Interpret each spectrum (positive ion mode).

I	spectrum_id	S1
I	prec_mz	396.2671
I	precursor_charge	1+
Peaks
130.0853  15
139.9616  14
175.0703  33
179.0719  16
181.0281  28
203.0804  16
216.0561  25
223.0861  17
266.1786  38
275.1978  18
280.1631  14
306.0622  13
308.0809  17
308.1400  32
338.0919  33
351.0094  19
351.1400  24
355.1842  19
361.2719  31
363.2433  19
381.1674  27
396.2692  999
No confident formula. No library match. Retention 1.6 min.

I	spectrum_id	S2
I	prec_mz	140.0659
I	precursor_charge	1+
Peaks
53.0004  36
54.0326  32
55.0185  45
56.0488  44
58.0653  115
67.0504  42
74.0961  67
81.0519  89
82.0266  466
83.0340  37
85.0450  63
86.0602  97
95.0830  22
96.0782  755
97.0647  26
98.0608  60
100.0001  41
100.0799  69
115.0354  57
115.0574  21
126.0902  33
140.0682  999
Low-mass fragments fit 56.0488 C3H6N+. No confident formula. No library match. Retention 1.7 min.

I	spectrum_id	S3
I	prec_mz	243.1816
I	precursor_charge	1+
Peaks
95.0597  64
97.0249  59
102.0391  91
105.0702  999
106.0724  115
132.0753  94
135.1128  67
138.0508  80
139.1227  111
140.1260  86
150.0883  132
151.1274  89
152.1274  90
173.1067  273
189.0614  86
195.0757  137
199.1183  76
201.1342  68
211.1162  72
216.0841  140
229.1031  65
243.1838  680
Low-mass fragments fit 139.1227 C8H15N2+, 105.0702 C8H9+. No confident formula. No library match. Retention 1.7 min.

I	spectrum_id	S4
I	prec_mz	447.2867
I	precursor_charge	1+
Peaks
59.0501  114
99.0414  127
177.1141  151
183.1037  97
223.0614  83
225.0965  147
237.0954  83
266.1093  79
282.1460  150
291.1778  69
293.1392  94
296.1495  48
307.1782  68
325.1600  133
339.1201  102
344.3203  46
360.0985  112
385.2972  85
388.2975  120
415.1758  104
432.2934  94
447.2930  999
Best ion formula, uncertain: C21H44NaO8+. Another ion of the same compound would help confirm this. Retention 1.7 min.

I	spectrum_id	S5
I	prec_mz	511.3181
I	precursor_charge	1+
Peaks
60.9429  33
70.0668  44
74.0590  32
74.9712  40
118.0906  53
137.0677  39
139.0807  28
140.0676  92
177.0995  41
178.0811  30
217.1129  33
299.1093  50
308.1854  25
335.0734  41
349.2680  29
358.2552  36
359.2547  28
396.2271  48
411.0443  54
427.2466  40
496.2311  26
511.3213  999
Losses from the precursor: C6H10O5 to 349.2680. Low-mass fragments fit 74.0590 C3H8NO+. No confident formula. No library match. Retention 1.7 min.

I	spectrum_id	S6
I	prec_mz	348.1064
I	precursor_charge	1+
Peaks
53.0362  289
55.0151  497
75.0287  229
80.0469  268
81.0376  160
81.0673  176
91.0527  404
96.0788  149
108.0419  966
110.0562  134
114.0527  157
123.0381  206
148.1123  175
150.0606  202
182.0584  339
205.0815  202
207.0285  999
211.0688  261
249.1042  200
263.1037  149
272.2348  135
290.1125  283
Low-mass fragments fit 148.1123 C10H14N+. No confident formula. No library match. Retention 1.8 min.

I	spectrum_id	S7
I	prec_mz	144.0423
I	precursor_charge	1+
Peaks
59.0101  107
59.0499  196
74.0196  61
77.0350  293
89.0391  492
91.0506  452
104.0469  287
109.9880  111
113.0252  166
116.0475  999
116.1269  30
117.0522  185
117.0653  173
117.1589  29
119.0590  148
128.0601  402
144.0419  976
Losses from the precursor: CO to 116.0475. Low-mass fragments fit 89.0391 C7H5+. No confident formula. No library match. Retention 1.8 min.

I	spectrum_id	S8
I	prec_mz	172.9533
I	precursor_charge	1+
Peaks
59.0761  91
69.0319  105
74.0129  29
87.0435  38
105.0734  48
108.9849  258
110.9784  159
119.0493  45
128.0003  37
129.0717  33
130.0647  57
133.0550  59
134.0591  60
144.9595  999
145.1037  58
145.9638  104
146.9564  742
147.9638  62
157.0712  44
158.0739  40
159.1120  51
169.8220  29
Reads as inorganic or metal-containing ion. Retention 1.9 min.

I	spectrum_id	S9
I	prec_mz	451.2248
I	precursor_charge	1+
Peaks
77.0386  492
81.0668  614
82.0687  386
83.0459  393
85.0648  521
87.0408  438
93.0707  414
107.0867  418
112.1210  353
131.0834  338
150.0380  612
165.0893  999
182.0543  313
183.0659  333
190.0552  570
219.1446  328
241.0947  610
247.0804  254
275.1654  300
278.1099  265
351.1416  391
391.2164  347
Best ion formula, uncertain: C22H36NaO8+. Another ion of the same compound would help confirm this. Retention 1.9 min.
Fragment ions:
  m/z 351.1416 C16H24NaO7+
  m/z 275.1654 C17H23O3+
  m/z 183.0659 C9H11O4+
  m/z 107.0867 C8H11+
  m/z 93.0707 C7H9+
  m/z 85.0648 C5H9O+
  m/z 83.0459 C3H8NaO+
  m/z 77.0386 C6H5+

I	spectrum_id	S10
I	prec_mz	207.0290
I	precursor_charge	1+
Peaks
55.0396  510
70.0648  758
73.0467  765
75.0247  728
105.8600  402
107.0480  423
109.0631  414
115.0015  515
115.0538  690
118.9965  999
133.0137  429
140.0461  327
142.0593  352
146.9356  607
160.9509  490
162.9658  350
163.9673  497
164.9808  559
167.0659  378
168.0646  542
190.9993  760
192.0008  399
Low-mass fragments fit 142.0593 C5H8N3O2+, 115.0015 C4H3O4+. No confident formula. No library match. Retention 1.9 min.

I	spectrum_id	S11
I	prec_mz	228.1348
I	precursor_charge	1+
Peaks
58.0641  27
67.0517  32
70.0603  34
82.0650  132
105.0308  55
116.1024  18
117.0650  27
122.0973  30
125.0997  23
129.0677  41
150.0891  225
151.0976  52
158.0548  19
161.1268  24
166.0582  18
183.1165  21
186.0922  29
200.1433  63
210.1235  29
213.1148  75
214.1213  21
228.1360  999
Losses from the precursor: H2O to 210.1235, C6H6 to 150.0891. Low-mass fragments fit 122.0973 C8H12N+, 82.0650 C5H8N+, 58.0641 C3H8N+. No confident formula. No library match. Retention 1.9 min.

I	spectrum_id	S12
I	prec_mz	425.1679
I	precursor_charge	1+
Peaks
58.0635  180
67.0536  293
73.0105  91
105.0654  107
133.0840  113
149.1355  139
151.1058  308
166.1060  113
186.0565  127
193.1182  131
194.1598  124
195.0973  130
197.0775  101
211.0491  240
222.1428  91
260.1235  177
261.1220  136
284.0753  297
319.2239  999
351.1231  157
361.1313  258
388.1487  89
Low-mass fragments fit 151.1058 C5H15N2O3+, 58.0635 C3H8N+. No confident formula. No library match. Retention 1.9 min.

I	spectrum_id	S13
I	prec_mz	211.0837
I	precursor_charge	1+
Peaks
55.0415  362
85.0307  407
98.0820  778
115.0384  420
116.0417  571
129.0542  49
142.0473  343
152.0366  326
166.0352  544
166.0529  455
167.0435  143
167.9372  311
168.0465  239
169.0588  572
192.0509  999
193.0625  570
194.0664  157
Best ion formula, uncertain: C13H11N2O+. A better scan would help confirm this. Much of the strong signal is not assigned to this ion. Retention 2.0 min.

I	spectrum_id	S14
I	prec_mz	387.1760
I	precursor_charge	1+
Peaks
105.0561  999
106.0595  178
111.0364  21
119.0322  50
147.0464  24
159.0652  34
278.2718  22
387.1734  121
Best ion formula, uncertain: C22H27O6+. A better scan would help confirm this. Retention 2.0 min.

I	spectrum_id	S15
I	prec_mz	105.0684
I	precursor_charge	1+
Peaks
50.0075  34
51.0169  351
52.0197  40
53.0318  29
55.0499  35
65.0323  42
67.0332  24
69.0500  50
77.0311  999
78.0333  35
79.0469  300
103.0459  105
Best ion formula, uncertain: C8H9+. A better scan would help confirm this. Much of the strong signal is not assigned to this ion. Retention 2.0 min.

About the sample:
Organism or sample type: Antarctic bacteria
MS platform: Agilent QTOF
Preparation in this study: In situ ethyl acetate extraction of 7-day cultures at 15 °C, dried, resuspended in methanol; 1 µL on Zorbax C8 RRHD column, water/acetonitrile gradient, Agilent QTOF MS/MS at 20 eV.
Treatment: sodium nitroprusside (SNP)
Medium: ISP2
Dataset: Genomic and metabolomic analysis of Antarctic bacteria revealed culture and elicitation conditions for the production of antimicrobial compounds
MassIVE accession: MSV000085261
